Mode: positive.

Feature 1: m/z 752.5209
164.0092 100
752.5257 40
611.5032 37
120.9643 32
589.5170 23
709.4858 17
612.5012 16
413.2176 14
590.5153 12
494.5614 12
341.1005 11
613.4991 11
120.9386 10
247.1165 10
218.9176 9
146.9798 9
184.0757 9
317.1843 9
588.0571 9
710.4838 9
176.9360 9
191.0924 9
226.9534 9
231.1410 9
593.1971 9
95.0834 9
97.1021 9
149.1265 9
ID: Tentative composition C40H76NNaO8P+. Likely class: Glycerophospholipids. tR 13.2 min.
Annotated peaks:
  97.1021: C7H13+
  184.0757: C12H10NO+
  191.0924: C8H15O5+
  317.1843: C14H31NaO4P+
  494.5614: C34H72N+
  612.5012: C39H66NO4+
  752.5257: precursor

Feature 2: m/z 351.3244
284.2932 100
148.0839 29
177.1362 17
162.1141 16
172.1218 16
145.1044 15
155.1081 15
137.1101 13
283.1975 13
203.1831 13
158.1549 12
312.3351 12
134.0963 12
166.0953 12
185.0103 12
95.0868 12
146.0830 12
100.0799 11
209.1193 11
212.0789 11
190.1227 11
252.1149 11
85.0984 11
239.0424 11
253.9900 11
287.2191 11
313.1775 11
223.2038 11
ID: Small ions: 134.0963 C9H12N+. tR 10.5 min.

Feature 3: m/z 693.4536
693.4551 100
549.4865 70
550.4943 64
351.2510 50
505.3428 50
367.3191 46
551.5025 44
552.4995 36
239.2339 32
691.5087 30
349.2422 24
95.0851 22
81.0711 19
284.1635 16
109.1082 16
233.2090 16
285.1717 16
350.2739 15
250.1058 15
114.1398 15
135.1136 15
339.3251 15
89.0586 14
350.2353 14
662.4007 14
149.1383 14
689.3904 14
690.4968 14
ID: Small ions: 149.1383 C5H17N4O+, 95.0851 C7H11+, 89.0586 C4H9O2+. Possible markers: 89.0586 (polyethylene glycol unit). tR 9.8 min.

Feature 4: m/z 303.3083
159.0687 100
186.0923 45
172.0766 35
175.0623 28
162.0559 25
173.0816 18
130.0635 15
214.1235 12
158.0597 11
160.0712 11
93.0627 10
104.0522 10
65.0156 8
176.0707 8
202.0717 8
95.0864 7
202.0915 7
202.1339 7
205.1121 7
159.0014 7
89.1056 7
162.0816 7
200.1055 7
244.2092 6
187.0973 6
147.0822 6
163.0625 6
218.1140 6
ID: Small ions: 95.0864 C7H11+. tR 6.7 min.

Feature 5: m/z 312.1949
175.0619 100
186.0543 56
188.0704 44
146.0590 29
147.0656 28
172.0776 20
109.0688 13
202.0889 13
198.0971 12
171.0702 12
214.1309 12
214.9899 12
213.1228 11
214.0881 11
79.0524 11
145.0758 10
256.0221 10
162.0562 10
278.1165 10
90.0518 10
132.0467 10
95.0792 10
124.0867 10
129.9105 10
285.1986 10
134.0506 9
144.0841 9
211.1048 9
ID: Tentative composition C20H26NO2+. tR 7.2 min.
Annotated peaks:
  146.0590: C9H8NO+
  175.0619: C10H9NO2+•
  186.0543: C11H8NO2+
  188.0704: C11H10NO2+

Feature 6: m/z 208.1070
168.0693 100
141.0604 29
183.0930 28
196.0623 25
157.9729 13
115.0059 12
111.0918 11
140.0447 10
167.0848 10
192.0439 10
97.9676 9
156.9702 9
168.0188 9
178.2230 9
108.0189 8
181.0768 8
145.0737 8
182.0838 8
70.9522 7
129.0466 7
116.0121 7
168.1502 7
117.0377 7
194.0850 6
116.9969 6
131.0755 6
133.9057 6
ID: Losses from the precursor: C5H8 to 140.0447. Small ions: 111.0918 C6H11N2+. tR 3.0 min.

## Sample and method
Organism or sample type: Pseudomonas aeruginosa
Mass spectrometer: maXis
Study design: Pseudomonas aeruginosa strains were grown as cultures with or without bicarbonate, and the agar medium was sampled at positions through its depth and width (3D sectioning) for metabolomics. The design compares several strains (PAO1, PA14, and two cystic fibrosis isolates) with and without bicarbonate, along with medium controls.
Treatment: no bicarbonate (control)
Strain: PAO1
Data set: Bicarbonate and Pseudomonas 3D
Keywords: 3D Microbial culture
